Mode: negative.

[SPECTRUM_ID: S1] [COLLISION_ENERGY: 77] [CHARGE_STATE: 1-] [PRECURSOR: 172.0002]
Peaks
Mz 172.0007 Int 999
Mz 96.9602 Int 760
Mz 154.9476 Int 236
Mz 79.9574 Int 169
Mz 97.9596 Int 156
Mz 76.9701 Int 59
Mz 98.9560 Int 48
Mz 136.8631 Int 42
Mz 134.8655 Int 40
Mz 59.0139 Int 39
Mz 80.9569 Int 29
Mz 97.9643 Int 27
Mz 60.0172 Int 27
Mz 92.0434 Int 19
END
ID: Composition C3H7O6S-; not identified further. Likely class: Organic sulfuric acids and derivatives. What was isolated is the M+1 isotope of that ion. Observed at 2.2 min.

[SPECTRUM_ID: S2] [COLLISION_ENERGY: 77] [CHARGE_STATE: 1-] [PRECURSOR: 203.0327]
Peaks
Mz 121.0296 Int 999 C7H5O2-
Mz 59.0140 Int 44 C2H3O2-
Mz 56.0993 Int 13
Mz 142.3238 Int 13
Mz 169.2105 Int 12
Mz 169.3234 Int 12
Mz 65.5763 Int 12
Mz 61.3134 Int 12
Mz 54.2979 Int 12
Mz 50.7306 Int 12
END
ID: Likely formula C8H8O2 ([M-H+HCOONa]-, ion C9H8NaO4-). Another ion of the same compound would help confirm this. The spectrum may be mixed. Observed at 2.3 min.

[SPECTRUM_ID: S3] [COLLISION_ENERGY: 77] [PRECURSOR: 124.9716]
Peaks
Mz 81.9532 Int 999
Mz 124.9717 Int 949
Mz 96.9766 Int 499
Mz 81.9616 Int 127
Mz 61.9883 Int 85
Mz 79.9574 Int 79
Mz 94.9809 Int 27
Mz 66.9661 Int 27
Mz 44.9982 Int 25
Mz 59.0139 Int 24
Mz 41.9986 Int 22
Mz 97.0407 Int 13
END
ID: Reads as inorganic or metal-containing ion. Observed at 2.3 min.

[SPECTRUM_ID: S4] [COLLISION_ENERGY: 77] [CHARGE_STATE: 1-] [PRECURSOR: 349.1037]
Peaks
Mz 121.0296 Int 999 C7H5O2-
Mz 227.0674 Int 32
Mz 184.0618 Int 17
Mz 61.9883 Int 15
Mz 122.0329 Int 11
END
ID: Best ion formula, uncertain: C16H17N2O7-. Observed at 2.3 min.

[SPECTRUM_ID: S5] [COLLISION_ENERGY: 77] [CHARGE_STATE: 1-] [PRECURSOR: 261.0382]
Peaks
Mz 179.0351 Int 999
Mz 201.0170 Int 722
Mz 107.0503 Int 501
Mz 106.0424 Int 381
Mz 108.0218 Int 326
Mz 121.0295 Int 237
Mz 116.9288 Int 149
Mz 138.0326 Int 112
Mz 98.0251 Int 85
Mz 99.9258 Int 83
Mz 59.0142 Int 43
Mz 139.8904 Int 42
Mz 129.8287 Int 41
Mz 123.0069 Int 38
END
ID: Losses from the precursor: C2H4O2 to 201.0170. Low-mass fragments fit 107.0503 C7H7O-, 98.0251 C4H4NO2-. Observed at 2.3 min.

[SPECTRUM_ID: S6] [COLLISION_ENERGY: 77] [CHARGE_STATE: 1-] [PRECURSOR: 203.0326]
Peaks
Mz 121.0296 Int 999 C7H5O2-
Mz 59.0139 Int 40
END
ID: Likely formula C8H8O2 ([M-H+HCOONa]-, ion C9H8NaO4-). Another ion of the same compound would help confirm this. The spectrum may be mixed. Observed at 2.4 min.

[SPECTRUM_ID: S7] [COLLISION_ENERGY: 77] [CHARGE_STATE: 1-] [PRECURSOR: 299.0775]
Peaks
Mz 121.0295 Int 999 C7H5O2-
Mz 137.9868 Int 351
Mz 79.9574 Int 120
Mz 59.0139 Int 108 C2H3O2-
Mz 61.9884 Int 78
Mz 71.0139 Int 76 C3H3O2-
Mz 89.0244 Int 71 C3H5O3-
Mz 80.9653 Int 55
Mz 113.0246 Int 54 C5H5O3-
Mz 281.2127 Int 51
Mz 87.0090 Int 42 C3H3O3-
Mz 93.9730 Int 40
Mz 85.0295 Int 38
Mz 129.0196 Int 23
END
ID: Best ion formula, uncertain: C13H15O8-. Observed at 2.4 min.
Possible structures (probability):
- [(2R,3S,4S)-3,4,5-trihydroxyoxolan-2-yl]methyl benzoate, O=C(OCC1OC(O)C(O)C1O)c1ccccc1 as [M+HCOO]-, p=0.18
- [(3R,4R,5R)-2,4,5-trihydroxyoxan-3-yl] benzoate, O=C(OC1C(O)OCC(O)C1O)c1ccccc1 as [M+HCOO]-, p=0.06
- [(3R,4R,5R,6R)-4,5,6-trihydroxyoxan-3-yl] benzoate, O=C(OC1COC(O)C(O)C1O)c1ccccc1 as [M+HCOO]-, p=0.06
- [(2R,3R,5S,6R)-1,2,3,4,5,6-hexahydroxycyclohexyl] benzoate, O=C(OC1(O)C(O)C(O)C(O)C(O)C1O)c1ccccc1 as [M-H]-, p=0.04
- O=C(OC1(O)OC(CO)C(O)C(O)C1O)c1ccccc1 as [M-H]-, p=0.04
- none of these, p=0.62

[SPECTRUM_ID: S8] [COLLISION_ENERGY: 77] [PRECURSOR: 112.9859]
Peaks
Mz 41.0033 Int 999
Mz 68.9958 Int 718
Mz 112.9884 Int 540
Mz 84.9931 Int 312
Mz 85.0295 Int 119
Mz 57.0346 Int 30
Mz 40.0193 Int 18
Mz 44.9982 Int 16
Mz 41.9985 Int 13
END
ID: Losses from the precursor: CO2 to 68.9958. Low-mass fragments fit 41.0033 C2HO-. Observed at 2.4 min.

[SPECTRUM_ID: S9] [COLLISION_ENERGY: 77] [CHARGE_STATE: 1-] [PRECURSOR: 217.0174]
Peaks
Mz 59.0138 Int 999 C2H3O2-
Mz 174.9925 Int 276
Mz 121.0296 Int 165 C7H5O2-
Mz 135.0454 Int 138 C8H7O2-
Mz 61.9884 Int 95
Mz 106.0427 Int 81
Mz 108.0219 Int 67
Mz 150.0231 Int 64
Mz 116.9288 Int 63
Mz 76.9700 Int 49 CHO2S-
Mz 87.0089 Int 44 C3H3O3-
Mz 118.9663 Int 38
Mz 99.9259 Int 37
Mz 115.9209 Int 35
END
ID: Best ion formula, uncertain: C8H9O5S-. This spectrum alone may not be enough to confirm it. Observed at 2.4 min.
Possible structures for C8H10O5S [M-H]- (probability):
- Tyrosol 4-sulfate, O=S(=O)(O)Oc1ccc(CCO)cc1, p=0.28
- none of these, p=0.72

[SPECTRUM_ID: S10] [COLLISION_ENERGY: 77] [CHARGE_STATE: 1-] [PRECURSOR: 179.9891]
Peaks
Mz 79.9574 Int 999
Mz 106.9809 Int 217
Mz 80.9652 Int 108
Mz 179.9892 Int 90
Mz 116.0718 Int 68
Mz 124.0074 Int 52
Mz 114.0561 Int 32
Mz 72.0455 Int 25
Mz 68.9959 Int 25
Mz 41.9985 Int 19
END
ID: Candidate ion formulas, none certain: C4H7NO3PS- 0.63. If right, neutral C4H8NO3PS, [M-H]-. The spectrum may be mixed. Observed at 2.5 min.

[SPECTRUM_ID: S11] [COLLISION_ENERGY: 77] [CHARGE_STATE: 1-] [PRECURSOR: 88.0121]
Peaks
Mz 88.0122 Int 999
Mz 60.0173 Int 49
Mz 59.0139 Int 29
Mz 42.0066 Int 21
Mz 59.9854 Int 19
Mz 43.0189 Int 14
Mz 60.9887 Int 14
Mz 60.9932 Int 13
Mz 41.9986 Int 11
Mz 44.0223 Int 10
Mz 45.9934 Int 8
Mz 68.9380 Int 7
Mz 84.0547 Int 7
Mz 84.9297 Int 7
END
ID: Composition C3H3O3-; not identified further. What was isolated is the M+1 isotope of that ion. Observed at 2.5 min.

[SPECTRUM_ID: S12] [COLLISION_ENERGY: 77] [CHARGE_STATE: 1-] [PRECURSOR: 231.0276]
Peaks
Mz 87.0088 Int 999 C3H3O3-
Mz 121.0296 Int 180
Mz 61.9884 Int 103
Mz 161.0222 Int 25
Mz 143.0715 Int 22
Mz 146.9661 Int 20
END
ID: Best ion formula, uncertain: C6H12ClO7-. Another ion of the same compound would help confirm this. Observed at 2.5 min.

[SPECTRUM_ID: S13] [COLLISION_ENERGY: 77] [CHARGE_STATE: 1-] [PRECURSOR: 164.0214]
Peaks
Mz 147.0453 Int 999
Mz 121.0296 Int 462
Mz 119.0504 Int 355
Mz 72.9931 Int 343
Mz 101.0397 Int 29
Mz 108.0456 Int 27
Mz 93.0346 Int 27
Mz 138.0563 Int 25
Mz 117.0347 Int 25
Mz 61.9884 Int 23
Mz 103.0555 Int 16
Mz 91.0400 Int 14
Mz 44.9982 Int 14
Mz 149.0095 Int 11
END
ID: Composition C5H2N5O2-; not identified further. A better scan would help confirm this. Much of the strong signal is not assigned to this ion. The spectrum may be mixed. Observed at 2.6 min.

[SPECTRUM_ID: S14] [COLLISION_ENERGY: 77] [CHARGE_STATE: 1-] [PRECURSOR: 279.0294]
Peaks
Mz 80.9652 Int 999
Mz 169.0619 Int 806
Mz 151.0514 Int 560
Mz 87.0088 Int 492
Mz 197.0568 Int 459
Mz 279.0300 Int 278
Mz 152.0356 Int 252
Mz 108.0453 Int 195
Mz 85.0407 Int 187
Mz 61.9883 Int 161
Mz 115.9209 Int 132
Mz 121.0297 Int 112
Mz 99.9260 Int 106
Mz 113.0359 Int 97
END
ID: Candidate ion formulas, none certain: C8H11N2O7S- 0.78. If C8H11N2O7S-: main product ions: 197.0568 C8H9N2O4-, 169.0619 C7H9N2O3-, 152.0356 C7H6NO3-, 151.0514 C7H7N2O2-, 121.0297 C7H5O2-, 113.0359 C4H5N2O2-, 108.0453 C6H6NO-, 87.0088 C3H3O3-, 85.0407 C3H5N2O-, 80.9652 HO3S-. Observed at 2.6 min.

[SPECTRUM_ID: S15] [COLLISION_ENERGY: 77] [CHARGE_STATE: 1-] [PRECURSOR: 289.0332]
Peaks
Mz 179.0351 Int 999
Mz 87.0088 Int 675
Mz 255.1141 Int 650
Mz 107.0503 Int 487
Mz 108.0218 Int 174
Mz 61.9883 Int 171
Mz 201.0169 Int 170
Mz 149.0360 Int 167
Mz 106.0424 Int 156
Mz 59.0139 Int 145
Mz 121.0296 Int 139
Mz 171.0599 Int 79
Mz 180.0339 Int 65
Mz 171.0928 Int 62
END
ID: Low-mass fragments fit 107.0503 C7H7O-, 87.0088 C3H3O3-, 59.0139 C2H3O2-. Observed at 2.6 min.

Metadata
Organism or sample type: Mus musculus
Acquired on: Thermo orbitrap exploris 240
Preparation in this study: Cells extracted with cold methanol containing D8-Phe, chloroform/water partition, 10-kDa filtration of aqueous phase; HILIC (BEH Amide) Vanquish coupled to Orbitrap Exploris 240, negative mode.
Genotype: control (empty vector)
Material: differentiated brown adipocytes
Treatment: unlabeled BCAA
Run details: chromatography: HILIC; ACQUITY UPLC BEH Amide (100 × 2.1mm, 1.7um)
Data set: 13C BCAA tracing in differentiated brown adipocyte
